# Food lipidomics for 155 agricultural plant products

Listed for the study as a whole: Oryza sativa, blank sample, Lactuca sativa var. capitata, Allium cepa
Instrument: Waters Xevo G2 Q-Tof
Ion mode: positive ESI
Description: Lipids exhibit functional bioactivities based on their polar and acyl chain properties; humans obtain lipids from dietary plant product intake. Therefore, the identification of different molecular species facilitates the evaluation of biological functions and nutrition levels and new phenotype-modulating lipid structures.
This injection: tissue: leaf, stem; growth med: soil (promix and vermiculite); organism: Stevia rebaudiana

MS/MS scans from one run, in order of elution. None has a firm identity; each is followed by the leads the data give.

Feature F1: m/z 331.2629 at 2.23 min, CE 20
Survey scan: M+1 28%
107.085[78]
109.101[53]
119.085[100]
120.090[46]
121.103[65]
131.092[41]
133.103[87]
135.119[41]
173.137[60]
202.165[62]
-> Ion formula C22H35O2+; adduct and structure open. Some main peaks are unassigned, so the spectrum may be mixed.

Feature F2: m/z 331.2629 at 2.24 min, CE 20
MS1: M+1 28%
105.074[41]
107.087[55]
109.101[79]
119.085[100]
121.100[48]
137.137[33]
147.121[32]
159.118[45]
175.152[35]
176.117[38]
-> Tentative composition C22H35O2+. Estimated probability 0.89.
Fragment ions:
- 159.118 C12H15+
- 119.085 C9H11+
- 109.101 C8H13+
- 107.087 C8H11+

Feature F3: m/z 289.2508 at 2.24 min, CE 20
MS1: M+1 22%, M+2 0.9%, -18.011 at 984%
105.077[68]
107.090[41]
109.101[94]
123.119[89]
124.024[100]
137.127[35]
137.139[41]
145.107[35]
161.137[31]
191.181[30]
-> Ion formula C20H33O+; adduct and structure open. Another ion of the same compound would help confirm this. Some main peaks are unassigned, so the spectrum may be mixed.

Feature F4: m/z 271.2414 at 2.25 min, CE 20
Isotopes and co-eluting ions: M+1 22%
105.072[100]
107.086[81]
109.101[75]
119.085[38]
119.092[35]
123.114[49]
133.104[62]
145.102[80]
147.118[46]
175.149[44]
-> Ion formula C20H31+; adduct and structure open. Estimated probability 0.94.
Fragment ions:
- 175.149 C13H19+ (loss of C7H12)
- 147.118 C11H15+
- 145.102 C11H13+
- 119.085 C9H11+
- 109.101 C8H13+
- 107.086 C8H11+

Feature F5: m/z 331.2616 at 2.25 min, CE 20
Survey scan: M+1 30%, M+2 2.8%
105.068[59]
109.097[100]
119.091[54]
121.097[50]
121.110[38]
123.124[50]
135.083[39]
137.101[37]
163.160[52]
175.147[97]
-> Tentative composition C22H35O2+. Some main peaks are unassigned, so the spectrum may be mixed.

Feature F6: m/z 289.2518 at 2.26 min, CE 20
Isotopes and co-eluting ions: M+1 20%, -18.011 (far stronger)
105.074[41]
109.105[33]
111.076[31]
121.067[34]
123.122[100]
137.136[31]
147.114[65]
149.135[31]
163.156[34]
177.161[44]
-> Tentative composition C20H33O+. Some main peaks are unassigned, so the spectrum may be mixed.

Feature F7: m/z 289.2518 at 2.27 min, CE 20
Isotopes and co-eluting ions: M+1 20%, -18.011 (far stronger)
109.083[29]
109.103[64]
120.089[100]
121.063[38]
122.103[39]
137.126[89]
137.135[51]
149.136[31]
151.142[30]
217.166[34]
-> Ion formula C20H33O+; adduct and structure open. Another ion of the same compound would help confirm this. Some main peaks are unassigned, so the spectrum may be mixed.

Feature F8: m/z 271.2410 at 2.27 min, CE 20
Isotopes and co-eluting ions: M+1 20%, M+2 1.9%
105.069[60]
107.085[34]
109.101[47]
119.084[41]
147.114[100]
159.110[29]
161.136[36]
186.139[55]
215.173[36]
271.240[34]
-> Tentative composition C20H31+. Estimated probability 0.73.
Fragment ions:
- 271.240 C20H31+ (precursor)
- 119.084 C9H11+
- 109.101 C8H13+
- 107.085 C8H11+
- 105.069 C8H9+

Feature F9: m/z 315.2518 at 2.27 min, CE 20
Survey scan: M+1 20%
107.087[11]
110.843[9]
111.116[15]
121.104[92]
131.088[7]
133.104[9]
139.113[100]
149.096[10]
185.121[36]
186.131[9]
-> [M+H]+ of C18H34O4; best candidate, uncertain: Dibutyl sebacate, CCCCOC(=O)CCCCCCCCC(=O)OCCCC. Some main peaks are unassigned, so the spectrum may be mixed.

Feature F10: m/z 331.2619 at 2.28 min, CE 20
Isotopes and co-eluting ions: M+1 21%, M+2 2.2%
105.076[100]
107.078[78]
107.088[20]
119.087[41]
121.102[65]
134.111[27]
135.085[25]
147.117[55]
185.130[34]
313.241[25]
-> Tentative composition C22H35O2+. This scan alone may not settle the call. Some main peaks are unassigned, so the spectrum may be mixed.

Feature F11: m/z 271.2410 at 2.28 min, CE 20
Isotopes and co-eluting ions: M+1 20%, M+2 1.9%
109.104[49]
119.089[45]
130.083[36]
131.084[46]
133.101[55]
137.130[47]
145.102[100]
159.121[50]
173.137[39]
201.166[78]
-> Tentative composition C20H31+. Some main peaks are unassigned, so the spectrum may be mixed.

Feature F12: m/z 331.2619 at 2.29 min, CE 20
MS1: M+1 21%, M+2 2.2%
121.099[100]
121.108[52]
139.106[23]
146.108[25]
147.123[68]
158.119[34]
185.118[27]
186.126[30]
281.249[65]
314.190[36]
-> Ion formula C22H35O2+; adduct and structure open. This scan alone may not settle the call. Some main peaks are unassigned, so the spectrum may be mixed.

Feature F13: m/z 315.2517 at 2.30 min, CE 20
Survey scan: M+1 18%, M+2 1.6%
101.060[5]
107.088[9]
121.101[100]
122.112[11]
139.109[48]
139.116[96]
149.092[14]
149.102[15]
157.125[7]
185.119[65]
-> Ion formula C18H35O4+; adduct and structure open. This scan alone may not settle the call. Some main peaks are unassigned, so the spectrum may be mixed.

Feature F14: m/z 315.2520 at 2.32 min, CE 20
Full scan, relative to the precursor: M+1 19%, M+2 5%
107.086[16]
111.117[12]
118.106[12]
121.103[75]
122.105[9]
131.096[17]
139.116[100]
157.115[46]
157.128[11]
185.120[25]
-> Ion formula C18H35O4+; adduct and structure open. This scan alone may not settle the call. Some main peaks are unassigned, so the spectrum may be mixed.

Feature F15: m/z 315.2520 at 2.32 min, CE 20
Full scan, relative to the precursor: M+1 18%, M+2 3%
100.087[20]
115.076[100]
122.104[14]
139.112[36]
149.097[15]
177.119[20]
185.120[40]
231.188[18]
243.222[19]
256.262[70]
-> Ion formula C18H35O4+; adduct and structure open. This scan alone may not settle the call. Some main peaks are unassigned, so the spectrum may be mixed.
